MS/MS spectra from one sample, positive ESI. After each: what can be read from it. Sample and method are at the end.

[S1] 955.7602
#1 81.071 [694] [C6H9+]
#2 83.086 [355] [C6H11+]
#3 95.086 [768] [C7H11+]
#4 97.102 [345] [C7H13+]
#5 107.086 [219] [C8H11+]
#6 109.102 [399] [C8H13+]
#7 119.086 [218] [C9H11+]
#8 121.102 [173]
#9 147.117 [181]
#10 294.289 [165]
#11 312.014 [192]
#12 321.241 [1084] [C18H34NaO3+]
#13 337.276 [356] [C21H37O3+]
#14 376.121 [198]
#15 657.507 [4597] [C39H70NaO6+]
#16 780.336 [196]
#17 862.981 [213]
#18 881.119 [212]
#19 902.145 [294]
#20 955.757 [10000] [precursor]
Result: Best ion formula, uncertain: C57H104NaO9+. tR 11.9 min.

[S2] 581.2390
#1 87.093 [248]
#2 212.094 [244]
#3 213.103 [378]
#4 225.103 [1622] [C14H13N2O+]
#5 226.074 [1026] [C13H10N2O2+•]
#6 227.119 [362]
#7 229.098 [1056] [C13H13N2O2+]
#8 237.103 [201]
#9 240.090 [413]
#10 241.097 [7153] [C14H13N2O2+]
#11 251.119 [537] [C16H15N2O+]
#12 253.097 [7778] [C15H13N2O2+]
#13 255.113 [792] [C15H15N2O2+]
#14 283.108 [10000] [C16H15N2O3+]
#15 295.108 [5576] [C17H15N2O3+]
#16 297.124 [2146] [C17H17N2O3+]
#17 299.141 [573] [C17H19N2O3+]
#18 328.146 [231]
#19 344.863 [205]
#20 352.172 [230]
#21 402.183 [446] [C24H24N3O3+ loss of C9H9NO3]
#22 447.181 [459]
#23 461.195 [206]
#24 463.213 [1776]
#25 468.355 [268]
#26 521.230 [305]
#27 522.227 [753]
#28 537.250 [1769] [C32H33N4O4+ loss of CO2]
#29 581.242 [2067] [precursor]
Result: C33H33N4O6+; most likely C33H32N4O6 as [M+H]+. No structure assigned. Likely class: Tetrapyrroles and derivatives. tR 11.0 min.
Chance of each structure for C33H32N4O6 [M+H]+: C#CC1=C(C)C(=O)NC1=Cc1[nH]c(C=C2N=C(C=C3NC(=O)C(C=C)=C3C)C(C)=C2CCC(=O)O)c(CCC(=O)O)c1C (in silico), p=7%; C=CC1=C(C)C(=Cc2[nH]c(C=C3NC(=O)C(C=CC(=O)O)=C3C)c(C)c2C=C)N=C1C=C1NC(=O)C(CCC(=O)O)=C1C (in silico), p=3%; not listed, p=90%

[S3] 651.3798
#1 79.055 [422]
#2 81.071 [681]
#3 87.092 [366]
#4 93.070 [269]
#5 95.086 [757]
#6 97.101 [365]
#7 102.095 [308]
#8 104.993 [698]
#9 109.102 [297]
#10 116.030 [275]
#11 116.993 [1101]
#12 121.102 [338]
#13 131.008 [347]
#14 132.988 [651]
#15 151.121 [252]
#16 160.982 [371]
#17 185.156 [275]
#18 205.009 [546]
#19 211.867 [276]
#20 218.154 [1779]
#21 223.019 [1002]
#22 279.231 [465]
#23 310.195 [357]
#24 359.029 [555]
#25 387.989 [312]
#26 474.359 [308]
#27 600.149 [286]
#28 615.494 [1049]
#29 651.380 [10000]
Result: Small ions: 121.102 C9H13+, 109.102 C8H13+, 97.101 C7H13+, 95.086 C7H11+, 93.070 C7H9+, 87.092 C4H11N2+, 81.071 C6H9+, 79.055 C6H7+. tR 11.1 min.

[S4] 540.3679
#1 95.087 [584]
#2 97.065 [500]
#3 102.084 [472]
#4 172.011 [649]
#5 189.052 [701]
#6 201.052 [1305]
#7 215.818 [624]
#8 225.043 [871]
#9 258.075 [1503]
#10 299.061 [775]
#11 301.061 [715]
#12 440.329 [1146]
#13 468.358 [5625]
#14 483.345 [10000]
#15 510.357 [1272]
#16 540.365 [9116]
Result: Neutral losses: CH2O to 510.357. Tentative formulas, best first: C26H55NO8P+, score 0.16. tR 10.9 min.

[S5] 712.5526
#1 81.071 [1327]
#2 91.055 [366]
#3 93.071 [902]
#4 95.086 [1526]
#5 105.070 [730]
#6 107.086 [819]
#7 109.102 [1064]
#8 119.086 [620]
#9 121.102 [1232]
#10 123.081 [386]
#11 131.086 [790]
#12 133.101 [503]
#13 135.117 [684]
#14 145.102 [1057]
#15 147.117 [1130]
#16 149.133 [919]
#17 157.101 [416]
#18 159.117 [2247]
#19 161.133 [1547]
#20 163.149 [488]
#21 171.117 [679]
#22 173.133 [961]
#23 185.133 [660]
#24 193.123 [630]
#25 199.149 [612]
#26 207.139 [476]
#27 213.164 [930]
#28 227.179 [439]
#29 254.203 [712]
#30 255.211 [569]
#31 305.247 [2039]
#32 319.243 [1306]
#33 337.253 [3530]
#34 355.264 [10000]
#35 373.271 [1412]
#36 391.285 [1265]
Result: Tentative formulas, best first: C44H74NO6+, score 0.78. The first would be C44H70O6 as [M+NH4]+. If C44H74NO6+: assigned ions: 391.285 C24H39O4+, 355.264 C24H35O2+, 337.253 C24H33O+, 319.243 C24H31+, 305.247 C20H33O2+, 255.211 C19H27+, 213.164 C16H21+, 207.139 C13H19O2+, 199.149 C15H19+, 193.123 C12H17O2+, 185.133 C14H17+, 173.133 C13H17+, 171.117 C13H15+, 163.149 C12H19+, 161.133 C12H17+, 159.117 C12H15+, 157.101 C12H13+, 149.133 C11H17+, 147.117 C11H15+, 145.102 C11H13+, 135.117 C10H15+, 133.101 C10H13+, 131.086 C10H11+, 121.102 C9H13+, 119.086 C9H11+, 109.102 C8H13+, 107.086 C8H11+, 105.070 C8H9+, 95.086 C7H11+, 93.071 C7H9+, 81.071 C6H9+. tR 11.1 min.

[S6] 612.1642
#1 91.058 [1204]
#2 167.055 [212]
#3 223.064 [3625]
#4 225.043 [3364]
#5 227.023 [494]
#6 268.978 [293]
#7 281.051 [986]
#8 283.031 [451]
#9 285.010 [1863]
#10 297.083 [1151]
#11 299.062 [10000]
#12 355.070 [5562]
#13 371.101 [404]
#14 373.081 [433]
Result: Likely siloxane background ion. tR 11.2 min.

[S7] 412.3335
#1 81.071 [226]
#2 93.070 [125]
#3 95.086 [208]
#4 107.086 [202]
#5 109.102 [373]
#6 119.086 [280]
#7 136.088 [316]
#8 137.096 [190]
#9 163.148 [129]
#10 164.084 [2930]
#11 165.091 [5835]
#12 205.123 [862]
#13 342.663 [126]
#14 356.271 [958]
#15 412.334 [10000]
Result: Neutral losses: C4H8 to 356.271. Small ions: 109.102 C8H13+. Tentative formulas, best first: C24H47NO2P+, score 0.09. tR 11.5 min.

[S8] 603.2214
#1 85.077 [931] [C4H9N2+]
#2 95.086 [811] [C7H11+]
#3 99.975 [352]
#4 112.088 [354]
#5 158.092 [510] [C6H12N3O2+]
#6 253.097 [1068] [C15H13N2O2+]
#7 291.111 [10000]
#8 295.108 [916] [C17H15N2O3+]
#9 309.121 [2131]
#10 317.090 [1902]
#11 327.827 [428]
#12 335.100 [798]
#13 559.235 [1252] [C32H32N4NaO4+ loss of CO2]
#14 585.453 [814]
Result: Best ion formula, uncertain: C33H32N4NaO6+. Another ion of the same compound would help confirm this. tR 11.0 min.

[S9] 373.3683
#1 75.045 [9482] [C3H7O2+]
#2 78.906 [350]
#3 85.102 [3127] [C6H13+]
#4 87.925 [490]
#5 90.977 [1399]
#6 93.055 [10000] [C3H9O3+]
#7 137.064 [414]
#8 158.964 [357]
#9 221.902 [453]
Result: C23H49O3+; most likely C23H48O3 as [M+H]+. No structure assigned. tR 11.5 min.

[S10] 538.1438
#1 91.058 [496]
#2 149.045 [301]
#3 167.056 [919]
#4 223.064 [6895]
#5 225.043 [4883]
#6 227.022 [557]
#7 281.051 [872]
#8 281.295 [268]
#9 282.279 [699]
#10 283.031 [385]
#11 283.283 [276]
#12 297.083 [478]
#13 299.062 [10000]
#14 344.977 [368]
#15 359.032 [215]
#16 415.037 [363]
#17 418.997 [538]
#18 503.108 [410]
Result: Likely siloxane background ion. tR 11.0 min.

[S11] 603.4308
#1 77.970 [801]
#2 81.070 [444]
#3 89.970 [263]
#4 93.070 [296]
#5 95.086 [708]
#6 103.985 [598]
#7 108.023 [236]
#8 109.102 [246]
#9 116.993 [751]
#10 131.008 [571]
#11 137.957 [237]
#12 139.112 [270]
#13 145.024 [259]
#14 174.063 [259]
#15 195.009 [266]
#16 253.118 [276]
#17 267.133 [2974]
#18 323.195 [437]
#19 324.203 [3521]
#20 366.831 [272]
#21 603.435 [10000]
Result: Small ions: 109.102 C8H13+, 95.086 C7H11+, 93.070 C7H9+, 81.070 C6H9+. tR 11.5 min.

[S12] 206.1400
#1 81.046 [771] [C4H5N2+ loss of C6H11N3]
#2 82.066 [786] [C5H8N+ loss of C5H8N4]
#3 83.061 [1141] [C4H7N2+ loss of C6H9N3]
#4 95.061 [1731] [C5H7N2+ loss of C5H9N3]
#5 97.077 [1580] [C5H9N2+ loss of C5H7N3]
#6 98.072 [1142] [C4H8N3+ loss of C6H8N2]
#7 109.077 [2020] [C6H9N2+ loss of C4H7N3]
#8 110.072 [1893] [C5H8N3+ loss of C5H8N2]
#9 111.080 [591]
#10 111.092 [809] [C6H11N2+ loss of C4H5N3]
#11 112.087 [3196] [C5H10N3+ loss of C5H6N2]
#12 121.076 [826] [C7H9N2+ loss of C3H7N3]
#13 122.072 [2213] [C6H8N3+ loss of C4H8N2]
#14 123.067 [651] [C5H7N4+ loss of C5H9N]
#15 123.092 [2009] [C7H11N2+ loss of C3H5N3]
#16 124.087 [2837] [C6H10N3+ loss of C4H6N2]
#17 126.103 [978] [C6H12N3+ loss of C4H4N2]
#18 136.087 [1434] [C7H10N3+ loss of C3H6N2]
#19 137.082 [1163] [C6H9N4+ loss of C4H7N]
#20 138.103 [1337] [C7H12N3+ loss of C3H4N2]
#21 148.087 [3433] [C8H10N3+ loss of C2H6N2]
#22 149.082 [887] [C7H9N4+ loss of C3H7N]
#23 149.095 [637] [C8H11N3+•]
#24 150.103 [1252] [C8H12N3+ loss of C2H4N2]
#25 151.098 [1046] [C7H11N4+ loss of C3H5N]
#26 162.102 [859] [C9H12N3+ loss of CH4N2]
#27 163.098 [3108] [C8H11N4+ loss of C2H5N]
#28 164.093 [2812] [C7H10N5+ loss of C3H6]
#29 164.118 [1556] [C9H14N3+ loss of CH2N2]
#30 165.077 [693]
#31 165.114 [4299] [C8H13N4+ loss of C2H3N]
#32 166.121 [959] [C8H14N4+•]
#33 177.114 [749]
#34 179.129 [1213] [C9H15N4+ loss of HCN]
#35 189.114 [4526] [C10H13N4+ loss of NH3]
#36 206.141 [10000] [precursor]
Result: Ion formula C10H16N5+; adduct and structure open. This scan alone may not settle the call. tR 10.9 min.

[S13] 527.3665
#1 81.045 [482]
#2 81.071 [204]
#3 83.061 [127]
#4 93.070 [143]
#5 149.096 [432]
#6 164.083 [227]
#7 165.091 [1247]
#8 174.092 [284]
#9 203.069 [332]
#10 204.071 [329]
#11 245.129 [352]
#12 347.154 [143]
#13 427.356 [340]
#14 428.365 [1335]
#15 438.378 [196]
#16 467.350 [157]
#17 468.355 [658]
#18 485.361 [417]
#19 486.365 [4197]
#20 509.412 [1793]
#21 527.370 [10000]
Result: Small ions: 149.096 C10H13O+, 81.045 C4H5N2+. tR 10.9 min.

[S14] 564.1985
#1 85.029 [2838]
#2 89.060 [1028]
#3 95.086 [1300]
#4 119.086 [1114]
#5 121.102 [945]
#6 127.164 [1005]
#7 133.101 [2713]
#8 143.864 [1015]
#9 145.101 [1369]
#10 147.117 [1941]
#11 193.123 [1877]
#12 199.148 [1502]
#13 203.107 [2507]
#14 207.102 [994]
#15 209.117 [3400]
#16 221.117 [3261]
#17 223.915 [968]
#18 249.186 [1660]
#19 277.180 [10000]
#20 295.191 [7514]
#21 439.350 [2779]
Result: Small ions: 147.117 C11H15+, 145.101 C11H13+, 133.101 C10H13+, 121.102 C9H13+, 119.086 C9H11+, 95.086 C7H11+, 89.060 C4H9O2+, 85.029 C4H5O2+. Tentative formulas, best first: C29H30N3O9+, score 0.12. tR 11.9 min.

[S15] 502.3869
#1 81.071 [696] [C6H9+]
#2 83.086 [1078] [C6H11+]
#3 95.086 [373]
#4 97.102 [667] [C7H13+]
#5 107.086 [318]
#6 109.101 [651] [C8H13+]
#7 111.118 [418] [C8H15+]
#8 112.087 [771]
#9 128.051 [314]
#10 138.091 [622] [C8H12NO+]
#11 149.096 [963] [C10H13O+]
#12 164.083 [412]
#13 165.091 [10000] [C10H13O2+]
#14 167.192 [300]
#15 175.113 [321]
#16 180.102 [3293] [C10H14NO2+]
#17 191.107 [797] [C12H15O2+]
#18 203.106 [614] [C13H15O2+]
#19 205.123 [1075] [C13H17O2+]
#20 231.139 [569] [C15H19O2+]
#21 325.915 [333]
#22 427.359 [1938] [C29H47O2+ loss of C2H5NO2]
#23 442.370 [609] [C29H48NO2+ loss of C2H4O2]
#24 444.354 [454]
#25 445.368 [464] [C29H49O3+ loss of C2H3NO]
#26 484.377 [944]
Result: Best ion formula, uncertain: C31H52NO4+. Another ion of the same compound would help confirm this. tR 10.9 min.

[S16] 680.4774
#1 81.071 [281]
#2 95.086 [283]
#3 327.078 [1108] [C18H16O4P+]
#4 383.141 [3032] [C22H24O4P+]
#5 439.204 [4673] [C26H32O4P+]
#6 495.266 [10000] [C30H40O4P+ loss of C12H27N]
#7 551.329 [4675] [C34H48O4P+ loss of C8H19N]
#8 607.392 [5669] [C38H56O4P+ loss of C4H11N]
#9 607.491 [242]
#10 663.453 [3264] [C42H64O4P+ loss of NH3]
Result: Likely Tris(2,4-di-tert-butylphenyl)phosphate, CC(C)(C)c1ccc(OP(=O)(Oc2ccc(C(C)(C)C)cc2C(C)(C)C)Oc2ccc(C(C)(C)C)cc2C(C)(C)C)c(C(C)(C)C)c1 (C42H63O4P, [M+NH4]+). tR 11.3 min.
Chance of each structure for C42H63O4P [M+NH4]+: Tris(2,4-di-tert-butylphenyl)phosphate, CC(C)(C)c1ccc(OP(=O)(Oc2ccc(C(C)(C)C)cc2C(C)(C)C)Oc2ccc(C(C)(C)C)cc2C(C)(C)C)c(C(C)(C)C)c1, p=83%; not listed, p=17%

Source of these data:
Species: Mus musculus
Instrument: Q Exactive
Material: feces
Health: healthy
Extract: methanol-water (4:1)
Method: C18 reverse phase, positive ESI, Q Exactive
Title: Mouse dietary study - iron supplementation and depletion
Tags: Dietary study, iron, metals
MassIVE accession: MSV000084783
